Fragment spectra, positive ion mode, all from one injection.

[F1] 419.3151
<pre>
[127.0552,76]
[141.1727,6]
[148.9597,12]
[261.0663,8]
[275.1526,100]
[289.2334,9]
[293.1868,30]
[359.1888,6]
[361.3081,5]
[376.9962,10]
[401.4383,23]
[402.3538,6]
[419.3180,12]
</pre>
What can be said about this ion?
Composition C26H43O4+; not identified further. A better scan would help confirm this. Much of the strong signal is not assigned to this ion. RT 79.9 min.

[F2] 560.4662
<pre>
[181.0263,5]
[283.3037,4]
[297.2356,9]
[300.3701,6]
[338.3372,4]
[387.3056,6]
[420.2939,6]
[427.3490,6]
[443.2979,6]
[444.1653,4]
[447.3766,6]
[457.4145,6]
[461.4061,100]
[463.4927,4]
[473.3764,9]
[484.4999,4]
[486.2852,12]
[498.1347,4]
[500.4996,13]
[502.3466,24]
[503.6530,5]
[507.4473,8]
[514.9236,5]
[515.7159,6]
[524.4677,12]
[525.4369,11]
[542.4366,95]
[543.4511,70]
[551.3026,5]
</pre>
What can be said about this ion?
Ion formula probably C35H62NO4+. A better scan would help confirm this. RT 79.9 min.

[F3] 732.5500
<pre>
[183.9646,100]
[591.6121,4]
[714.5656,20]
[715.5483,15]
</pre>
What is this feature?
Ion formula probably C40H79NO8P+. A better scan would help confirm this. RT 80.0 min.

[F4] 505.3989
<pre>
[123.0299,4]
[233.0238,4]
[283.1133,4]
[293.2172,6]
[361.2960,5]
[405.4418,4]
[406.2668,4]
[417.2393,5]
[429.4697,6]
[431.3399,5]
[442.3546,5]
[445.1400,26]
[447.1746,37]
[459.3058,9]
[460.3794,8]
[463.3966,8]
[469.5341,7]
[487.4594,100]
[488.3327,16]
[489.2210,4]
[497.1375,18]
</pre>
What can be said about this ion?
Ion formula probably C30H53N2O4+. A better scan would help confirm this. Much of the strong signal is not assigned to this ion. RT 80.2 min.

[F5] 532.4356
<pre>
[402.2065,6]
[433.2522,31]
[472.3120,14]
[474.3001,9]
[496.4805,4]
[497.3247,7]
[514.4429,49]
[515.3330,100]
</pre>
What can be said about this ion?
Ion formula probably C33H58NO4+. A better scan would help confirm this. Much of the strong signal is not assigned to this ion. RT 80.3 min.

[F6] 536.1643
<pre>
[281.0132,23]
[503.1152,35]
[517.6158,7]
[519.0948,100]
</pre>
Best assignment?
Likely siloxane background ion. A better scan would help confirm this. RT 80.4 min.

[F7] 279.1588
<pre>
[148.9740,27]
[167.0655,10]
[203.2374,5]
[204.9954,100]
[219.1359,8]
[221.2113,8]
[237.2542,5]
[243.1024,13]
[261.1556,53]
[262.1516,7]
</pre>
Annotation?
Composition C16H23O4+; not identified further. A better scan would help confirm this. Much of the strong signal is not assigned to this ion. RT 80.4 min.

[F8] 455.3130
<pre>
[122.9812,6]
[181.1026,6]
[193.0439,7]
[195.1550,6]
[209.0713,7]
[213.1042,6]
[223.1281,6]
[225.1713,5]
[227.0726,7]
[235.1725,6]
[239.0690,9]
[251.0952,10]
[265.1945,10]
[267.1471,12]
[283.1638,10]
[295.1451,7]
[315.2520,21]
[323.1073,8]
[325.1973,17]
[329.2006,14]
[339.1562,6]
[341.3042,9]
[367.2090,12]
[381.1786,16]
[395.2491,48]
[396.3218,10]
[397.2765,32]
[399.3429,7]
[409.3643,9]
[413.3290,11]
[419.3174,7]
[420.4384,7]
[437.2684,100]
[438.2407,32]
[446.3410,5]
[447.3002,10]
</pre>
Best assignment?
Ion formula probably C27H44NaO4+. A better scan would help confirm this. RT 80.7 min.

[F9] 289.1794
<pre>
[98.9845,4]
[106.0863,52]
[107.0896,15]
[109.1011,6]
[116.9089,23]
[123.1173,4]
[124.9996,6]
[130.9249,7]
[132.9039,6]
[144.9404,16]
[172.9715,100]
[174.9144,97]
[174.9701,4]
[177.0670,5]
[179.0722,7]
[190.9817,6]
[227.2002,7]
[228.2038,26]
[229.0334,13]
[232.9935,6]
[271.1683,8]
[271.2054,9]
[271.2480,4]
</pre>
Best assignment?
Ion formula probably C18H25O3+. The call may need more than this one scan. Much of the strong signal is not assigned to this ion. RT 80.7 min.

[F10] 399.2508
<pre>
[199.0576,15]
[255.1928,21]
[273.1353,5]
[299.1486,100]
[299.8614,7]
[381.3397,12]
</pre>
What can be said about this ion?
Composition C18H40O7P+; not identified further. A better scan would help confirm this. Much of the strong signal is not assigned to this ion. RT 80.8 min.

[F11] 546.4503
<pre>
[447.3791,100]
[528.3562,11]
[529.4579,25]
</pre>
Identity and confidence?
Ion formula probably C34H60NO4+. A better scan would help confirm this. RT 80.8 min.

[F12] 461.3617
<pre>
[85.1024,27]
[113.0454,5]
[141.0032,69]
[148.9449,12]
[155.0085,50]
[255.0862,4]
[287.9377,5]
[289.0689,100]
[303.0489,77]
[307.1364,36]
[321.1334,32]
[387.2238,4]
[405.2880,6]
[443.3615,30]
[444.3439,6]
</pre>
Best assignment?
Composition C29H49O4+; not identified further. A better scan would help confirm this. Much of the strong signal is not assigned to this ion. RT 80.9 min.

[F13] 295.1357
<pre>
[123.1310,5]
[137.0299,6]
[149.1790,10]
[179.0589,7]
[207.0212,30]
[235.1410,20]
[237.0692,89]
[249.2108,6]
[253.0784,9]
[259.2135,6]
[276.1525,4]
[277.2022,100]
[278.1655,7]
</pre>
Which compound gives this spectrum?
Likely siloxane background ion. A better scan would help confirm this. RT 80.9 min.

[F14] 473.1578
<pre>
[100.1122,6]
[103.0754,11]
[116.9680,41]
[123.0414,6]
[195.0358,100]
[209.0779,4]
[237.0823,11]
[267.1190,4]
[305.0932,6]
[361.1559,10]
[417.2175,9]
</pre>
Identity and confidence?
By mass alone: 103.0754 C5H11O2+, 100.1122 C6H14N+. Formula: undetermined. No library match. RT 80.9 min.

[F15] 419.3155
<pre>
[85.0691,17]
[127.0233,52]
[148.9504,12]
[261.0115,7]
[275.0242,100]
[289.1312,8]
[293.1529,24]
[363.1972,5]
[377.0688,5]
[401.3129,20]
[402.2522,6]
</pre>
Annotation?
Ion formula probably C26H43O4+. A better scan would help confirm this. Much of the strong signal is not assigned to this ion. RT 80.9 min.

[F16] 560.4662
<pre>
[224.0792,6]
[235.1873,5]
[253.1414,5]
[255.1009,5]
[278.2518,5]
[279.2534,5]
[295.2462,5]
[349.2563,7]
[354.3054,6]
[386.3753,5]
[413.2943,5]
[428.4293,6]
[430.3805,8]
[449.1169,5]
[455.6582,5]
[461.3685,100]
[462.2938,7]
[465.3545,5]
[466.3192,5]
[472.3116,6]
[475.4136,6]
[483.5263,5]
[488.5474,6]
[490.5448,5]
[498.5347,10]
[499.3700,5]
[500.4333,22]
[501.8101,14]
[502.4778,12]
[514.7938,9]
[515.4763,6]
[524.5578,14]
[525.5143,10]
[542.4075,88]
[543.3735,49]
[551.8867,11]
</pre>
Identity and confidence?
Ion formula probably C35H62NO4+. A better scan would help confirm this. RT 81.0 min.

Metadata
Species: Mus musculus
MS platform: LTQ Orbitrap Velos
Study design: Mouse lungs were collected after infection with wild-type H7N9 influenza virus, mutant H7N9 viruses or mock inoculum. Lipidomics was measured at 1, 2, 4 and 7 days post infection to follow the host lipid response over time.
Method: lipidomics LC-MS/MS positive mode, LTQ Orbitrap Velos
Material: lung
Time: 7 days
Dataset: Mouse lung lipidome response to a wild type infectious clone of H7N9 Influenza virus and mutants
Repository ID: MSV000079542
